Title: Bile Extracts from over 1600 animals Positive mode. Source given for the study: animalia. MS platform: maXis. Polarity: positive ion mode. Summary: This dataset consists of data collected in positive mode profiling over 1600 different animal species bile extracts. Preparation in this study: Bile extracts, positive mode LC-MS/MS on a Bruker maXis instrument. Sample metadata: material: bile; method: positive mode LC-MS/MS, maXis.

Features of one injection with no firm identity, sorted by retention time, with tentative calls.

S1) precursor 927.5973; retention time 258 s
ABUNDANT (above 50% of base peak): 335.2388 [C24H31O+]; 446.2879 [C26H40NO5+]; 464.2954 [C33H38NO+] | LESS ABUNDANT (10-50%): 299.2351 [C21H31O+]; 336.2426; 353.2370; 410.2654; 428.2757; 447.2900; 465.3040 [C23H45O9+]
Ion formula probably C52H83N2O12+. (p = 0.86)

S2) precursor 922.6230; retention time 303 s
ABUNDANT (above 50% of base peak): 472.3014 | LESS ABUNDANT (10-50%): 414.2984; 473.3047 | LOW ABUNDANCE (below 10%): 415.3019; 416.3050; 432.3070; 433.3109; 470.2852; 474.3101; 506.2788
Ion formula probably C52H86N2NaO10+. The selected precursor is its M+1 isotope peak. (p = 0.81)

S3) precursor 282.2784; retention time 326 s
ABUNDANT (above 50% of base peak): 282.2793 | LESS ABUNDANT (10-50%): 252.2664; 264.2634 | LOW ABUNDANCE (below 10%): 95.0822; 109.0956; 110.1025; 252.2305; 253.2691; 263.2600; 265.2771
The ion is C18H36NO+. This scan alone may not settle the call.

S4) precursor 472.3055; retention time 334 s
ABUNDANT (above 50% of base peak): 109.1030; 133.1019 [C10H13+]; 135.1166 [C10H15+]; 159.1235; 173.1296; 175.1461; 187.1472 [C14H19+]; 213.1642 [C16H21+]; 397.2762 [C26H37O3+ (loss of H6NNaO2)]; 454.2891 [C26H41NNaO4+ (loss of H2O)]
Ion formula probably C26H43NNaO5+. This scan alone may not settle the call. (p = 0.60)

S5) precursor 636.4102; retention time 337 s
ABUNDANT (above 50% of base peak): 177.1638 [C13H21+] | LESS ABUNDANT (10-50%): 107.0894; 149.1310 [C11H17+]; 165.0919 [C10H13O2+]; 178.1676; 189.1616; 191.1817; 203.1782 [C15H23+]; 249.1815; 457.3305 [C29H45O4+]
Ion formula probably C35H58NO9+. (p = 0.53).
Candidates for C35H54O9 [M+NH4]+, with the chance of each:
CC1(C)CCC2C(=O)CC3(C)C(=CCC4C5(C)CCC(OC6OC(C(=O)O)C(O)C(O)C6O)C(C)(CO)C5CCC43C)C2C1: 21%
none of these: 79%

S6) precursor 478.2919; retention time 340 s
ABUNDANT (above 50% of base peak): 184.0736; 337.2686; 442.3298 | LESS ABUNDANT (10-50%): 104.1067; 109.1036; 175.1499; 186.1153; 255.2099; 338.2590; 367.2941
Ion formula probably C23H45NO7P+.

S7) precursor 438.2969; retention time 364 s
ABUNDANT (above 50% of base peak): 266.2837 [C18H36N+] | LESS ABUNDANT (10-50%): 107.0874; 147.1150; 149.1329 [C11H17+]; 161.1320 [C12H17+]; 173.1351; 177.1651; 189.1666; 267.2893; 284.2915
Tentatively the lipid LPE O-16:1 (C21H44NO6P, [M+H]+). (p = 0.59)

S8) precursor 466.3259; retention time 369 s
ABUNDANT (above 50% of base peak): 292.2990 [C20H38N+] | LESS ABUNDANT (10-50%): 98.9854; 121.1034; 155.0131; 161.1336 [C12H17+]; 201.1620 [C15H21+]; 215.1796 [C16H23+]; 293.2989; 310.3098 [C20H40NO+]; 311.3106
Likely the lipid LPE O-18:1 (C23H48NO6P, [M+H]+). This scan alone may not settle the call. (p = 0.73)

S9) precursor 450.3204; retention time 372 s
ABUNDANT (above 50% of base peak): 201.1628 [C15H21+]; 321.2581 [C24H33+]; 339.2654 [C24H35O+]; 414.2985 [C26H40NO3+ (loss of 2 H2O)] | LESS ABUNDANT (10-50%): 135.1167 [C10H15+]; 161.1331 [C12H17+]; 211.1470 [C16H19+]; 215.1768; 229.1587 [C16H21O+]; 415.3003
Likely Glycoursodeoxycholic acid, CC(CCC(=O)NCC(=O)O)C1CCC2C3C(O)CC4CC(O)CCC4(C)C3CCC12C (C26H43NO5, [M+H]+). (p = 0.82).
Candidates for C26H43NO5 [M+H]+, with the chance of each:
Glycoursodeoxycholic acid, CC(CCC(=O)NCC(=O)O)C1CCC2C3C(O)CC4CC(O)CCC4(C)C3CCC12C: 82%
glycodeoxycholic acid, CC(CCC(=O)NCC(=O)O)C1CCC2C3CCC4CC(O)CCC4(C)C3CC(O)C12C: 3%
none of these: 15%

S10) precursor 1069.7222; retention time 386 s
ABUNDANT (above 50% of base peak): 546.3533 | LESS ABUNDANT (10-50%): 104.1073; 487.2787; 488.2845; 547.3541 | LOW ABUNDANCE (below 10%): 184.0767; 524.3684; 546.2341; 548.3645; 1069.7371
The ion is C52H108N2NaO14P2+. Some main peaks are unassigned, so the spectrum may be mixed.

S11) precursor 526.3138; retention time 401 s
ABUNDANT (above 50% of base peak): 184.0739 [C5H15NO4P+]; 341.3027 [C21H41O3+] | LESS ABUNDANT (10-50%): 104.1087; 155.0123; 339.2895 [C21H39O3+]; 342.3092; 354.3006 [C21H40NO3+] | LOW ABUNDANCE (below 10%): 173.0184; 185.0782; 524.3651
Tentatively the lipid LPS 18:0 (C24H48NO9P, [M+H]+). (p = 0.57)

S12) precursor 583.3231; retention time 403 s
ABUNDANT (above 50% of base peak): 155.0093 [C3H8O5P+] | LESS ABUNDANT (10-50%): 98.9840 [H4O4P+]; 341.3037 [C21H41O3+] | LOW ABUNDANCE (below 10%): 154.9752; 184.0689; 194.9960; 267.2737; 317.0619; 342.2983; 421.2621
Likely the lipid LPI 18:0 (C27H53O12P, [M+H-H2O]+). (p = 0.73)

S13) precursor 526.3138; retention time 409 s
ABUNDANT (above 50% of base peak): 184.0733 [C5H15NO4P+]; 341.3024 [C21H41O3+] | LESS ABUNDANT (10-50%): 104.1078 [C5H14NO+]; 155.0112; 173.0208 [C3H10O6P+]; 339.2888 [C21H39O3+]; 342.3059 | LOW ABUNDANCE (below 10%): 125.0022; 185.0785; 354.3024 [C21H40NO3+]
Tentatively the lipid LPS 18:0 (C24H48NO9P, [M+H]+). (p = 0.56)

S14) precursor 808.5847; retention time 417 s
ABUNDANT (above 50% of base peak): 146.9824; 184.0736 [C5H15NO4P+] | LESS ABUNDANT (10-50%): 603.5338 [C39H71O4+]; 625.5175; 626.5154; 749.5084 [C43H74O8P+ (loss of C3H9N)]; 808.5882 [C46H83NO8P+ precursor] | LOW ABUNDANCE (below 10%): 185.0773; 627.5225; 750.5107
Tentatively the lipid PC 38:5 (C46H82NO8P, [M+H]+). This scan alone may not settle the call. (p = 0.68)

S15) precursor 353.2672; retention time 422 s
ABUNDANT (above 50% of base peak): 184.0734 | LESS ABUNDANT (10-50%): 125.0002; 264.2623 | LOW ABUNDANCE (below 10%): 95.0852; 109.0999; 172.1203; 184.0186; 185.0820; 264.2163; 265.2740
Tentative formulas, best first: C21H37O4+ (39% of fragment height).

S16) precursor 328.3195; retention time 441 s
ABUNDANT (above 50% of base peak): 310.3105 [C20H40NO+ (loss of H2O)]; 311.2933 [C20H39O2+ (loss of NH3)] | LESS ABUNDANT (10-50%): 95.0736; 109.1025; 163.1502; 175.1484 [C13H19+]; 312.2995 | LOW ABUNDANCE (below 10%): 119.0900; 147.1172 [C11H15+]; 247.1667
C20H42NO2+; most likely C20H41NO2 as [M+H]+. No structure assigned. (p = 0.89).
Candidates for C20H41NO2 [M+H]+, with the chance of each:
NAE 18:0, CCCCCCCCCCCCCCCCCC(=O)NCCO: 28%
none of these: 72%

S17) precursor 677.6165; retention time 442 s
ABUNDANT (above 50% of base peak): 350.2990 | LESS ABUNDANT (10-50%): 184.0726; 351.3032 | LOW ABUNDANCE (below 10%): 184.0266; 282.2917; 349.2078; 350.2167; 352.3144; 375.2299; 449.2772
Ion formula probably C40H82N2NaO4+.

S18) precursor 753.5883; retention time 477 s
ABUNDANT (above 50% of base peak): 184.0725 | LESS ABUNDANT (10-50%): 146.9805; 570.5214; 571.5306; 694.5178 [C38H74NNaO6P+ (loss of C3H9N)]; 695.5152 | LOW ABUNDANCE (below 10%): 185.0735; 571.4610; 696.5144; 753.5966
Ion formula probably C41H83N2NaO6P+. (p = 0.81)

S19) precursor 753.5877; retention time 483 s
ABUNDANT (above 50% of base peak): 184.0731; 570.5203 | LESS ABUNDANT (10-50%): 146.9814 [C2H5NaO4P+]; 185.0788; 571.5265; 694.5137 [C38H74NNaO6P+ (loss of C3H9N)]; 695.5060 [C37H73N2NaO6P+ (loss of C4H10)]; 753.5942 [C41H83N2NaO6P+ precursor] | LOW ABUNDANCE (below 10%): 572.5317; 573.4747
Ion formula probably C41H83N2NaO6P+. (p = 0.81)

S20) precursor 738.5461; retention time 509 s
ABUNDANT (above 50% of base peak): 738.5480 [C42H77NO7P+ precursor] | LESS ABUNDANT (10-50%): 184.0737 [C5H15NO4P+] | LOW ABUNDANCE (below 10%): 146.9834 [C4H4O4P+]; 185.0557 [C5H14O5P+]; 185.0787; 484.3249; 597.4834; 680.5022 [C39H71NO6P+ (loss of C3H6O)]; 682.4845 [C38H69NO7P+ (loss of C4H8)]; 682.5242
C42H77NO7P+; most likely C42H76NO7P as [M+H]+. No structure assigned. This scan alone may not settle the call. (p = 0.86)

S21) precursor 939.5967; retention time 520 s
ABUNDANT (above 50% of base peak): 939.5967 [C51H88O13P+ precursor] | LESS ABUNDANT (10-50%): 146.9817; 808.5854; 937.5751 | LOW ABUNDANCE (below 10%): 184.0688; 619.4716; 737.5115 [C42H74O8P+]; 749.4717 [C42H70O9P+]; 808.5198; 809.5867
Ion formula probably C51H88O13P+. This scan alone may not settle the call. (p = 0.67)

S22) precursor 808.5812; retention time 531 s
ABUNDANT (above 50% of base peak): 146.9811; 184.0733 [C5H15NO4P+]; 625.5175 | LESS ABUNDANT (10-50%): 603.5322 [C39H71O4+]; 626.5198; 627.5234; 749.5100 [C43H74O8P+ (loss of C3H9N)]; 750.5098 [C42H73NO8P+ (loss of C4H10)]; 808.5823 [C46H83NO8P+ precursor] | LOW ABUNDANCE (below 10%): 751.5205 [C43H76O8P+ (loss of C3H7N)]
The ion is C46H83NO8P+. This scan alone may not settle the call. (p = 0.91)

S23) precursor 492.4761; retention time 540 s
ABUNDANT (above 50% of base peak): 236.2367 [C16H30N+] | LESS ABUNDANT (10-50%): 208.2038; 224.2384 [C15H30N+]; 237.2396; 252.2671 [C17H34N+]; 264.2650; 282.2703 | LOW ABUNDANCE (below 10%): 254.2350; 254.2558; 264.2293
Tentatively the lipid Cer 32:1;O2 (C32H63NO3, [M+H-H2O]+). Another ion of the same compound would help confirm this. (p = 0.56)

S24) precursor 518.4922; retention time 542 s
ABUNDANT (above 50% of base peak): 262.2510 [C18H32N+] | LESS ABUNDANT (10-50%): 250.2524 [C17H32N+]; 263.2551; 280.2602 | LOW ABUNDANCE (below 10%): 135.0027; 147.9875; 251.2546; 264.2603; 280.2122; 281.3080
Tentatively the lipid Cer 34:2;O2 (C34H65NO3, [M+H-H2O]+). This scan alone may not settle the call. (p = 0.57)

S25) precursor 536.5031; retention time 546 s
ABUNDANT (above 50% of base peak): 262.2518 [C18H32N+]; 264.2678 [C18H34N+] | LESS ABUNDANT (10-50%): 250.2537 [C17H32N+]; 252.2659; 263.2568; 280.2604; 534.4885 | LOW ABUNDANCE (below 10%): 265.2613; 282.2882; 534.3253
C34H66NO3+; most likely C34H65NO3 as [M+H]+. No structure assigned. This scan alone may not settle the call. (p = 0.90)

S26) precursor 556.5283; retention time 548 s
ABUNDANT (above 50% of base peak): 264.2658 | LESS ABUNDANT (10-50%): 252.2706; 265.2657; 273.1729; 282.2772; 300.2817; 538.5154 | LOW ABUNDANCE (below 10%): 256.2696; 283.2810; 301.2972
Ion formula probably C34H70NO4+. This spectrum alone may not be enough to confirm it. Some main peaks are unassigned, so the spectrum may be mixed.

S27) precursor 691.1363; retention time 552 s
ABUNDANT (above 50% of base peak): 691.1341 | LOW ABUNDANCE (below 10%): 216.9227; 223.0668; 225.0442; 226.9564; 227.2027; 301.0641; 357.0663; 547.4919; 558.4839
Likely inorganic or metal-containing ion. This scan alone may not settle the call. (p = 0.78)

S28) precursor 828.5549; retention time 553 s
ABUNDANT (above 50% of base peak): 184.0737 | LESS ABUNDANT (10-50%): 146.9812 [C2H5NaO4P+]; 645.4815 | LOW ABUNDANCE (below 10%): 185.0708; 337.2755; 623.5096; 646.4839; 769.4693; 770.5018; 828.5441 [C46H80NNaO8P+ precursor]
Ion formula probably C46H80NNaO8P+. (p = 0.89)

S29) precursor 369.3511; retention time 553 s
ABUNDANT (above 50% of base peak): 135.1182; 147.1170 [C11H15+]; 161.1346 | LESS ABUNDANT (10-50%): 95.0870; 105.0710 [C8H9+]; 109.1012 [C8H13+]; 133.1016 [C10H13+]; 175.1509; 215.1795 [C16H23+]; 369.3468 [C27H45+ precursor]
Tentatively 5beta-cholestane-3alpha,7alpha-diol, CC(C)CCCC(C)C1CCC2C3C(O)CC4CC(O)CCC4(C)C3CCC12C or a related isomer (C27H48O2, [M+H-2H2O]+). (p = 0.51).
Candidates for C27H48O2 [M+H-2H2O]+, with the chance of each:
5-beta-cholestan-3-beta,6-beta-diol, CC(C)CCCC(C)C1CCC2C3CC(O)C4CC(O)CCC4(C)C3CCC12C: 13%
CC(C)CCCC(C)C1CCC2C3CCC4CC(O)CC(O)C4(C)C3CCC12C: 6%
5beta-cholestane-3alpha,7alpha-diol, CC(C)CCCC(C)C1CCC2C3C(O)CC4CC(O)CCC4(C)C3CCC12C: 5%
5alpha-Hydroxycholesterol, CC(C)CCCC(C)C1CCC2C3CCC4(O)CC(O)CCC4(C)C3CCC12C: 5%
none of these: 71%

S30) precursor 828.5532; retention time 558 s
ABUNDANT (above 50% of base peak): 146.9828; 184.0742; 645.4884 | LESS ABUNDANT (10-50%): 337.2752 [C21H37O3+]; 623.4957; 646.4910; 769.4807 [C43H71NaO8P+ (loss of C3H9N)]; 770.4864; 828.5522 [C46H80NNaO8P+ precursor] | LOW ABUNDANCE (below 10%): 647.4891
Ion formula probably C46H80NNaO8P+. (p = 0.89)

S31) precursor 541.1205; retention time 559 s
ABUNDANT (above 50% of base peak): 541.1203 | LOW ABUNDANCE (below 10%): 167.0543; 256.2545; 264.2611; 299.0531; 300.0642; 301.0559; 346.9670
Likely siloxane background ion. This scan alone may not settle the call. (p = 0.86)

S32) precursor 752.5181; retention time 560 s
ABUNDANT (above 50% of base peak): 146.9827 [C4H4O4P+]; 184.0724 [C5H15NO4P+] | LESS ABUNDANT (10-50%): 547.4704 [C35H63O4+]; 569.4515; 570.4641; 693.4571; 752.5154 [C42H75NO8P+ precursor] | LOW ABUNDANCE (below 10%): 184.0336; 548.4716; 694.4761 [C39H69NO7P+ (loss of C3H6O)]
Ion formula probably C42H75NO8P+. (p = 0.50)

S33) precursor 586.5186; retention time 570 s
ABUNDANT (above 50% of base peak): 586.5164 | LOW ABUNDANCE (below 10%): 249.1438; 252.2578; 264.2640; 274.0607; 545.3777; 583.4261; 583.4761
Ion formula probably C38H68NO3+.

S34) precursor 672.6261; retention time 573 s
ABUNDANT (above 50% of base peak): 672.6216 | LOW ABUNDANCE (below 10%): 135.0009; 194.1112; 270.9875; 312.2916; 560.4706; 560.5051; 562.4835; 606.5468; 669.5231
Ion formula probably C42H83NNaO3+. Another ion of the same compound would help confirm this.
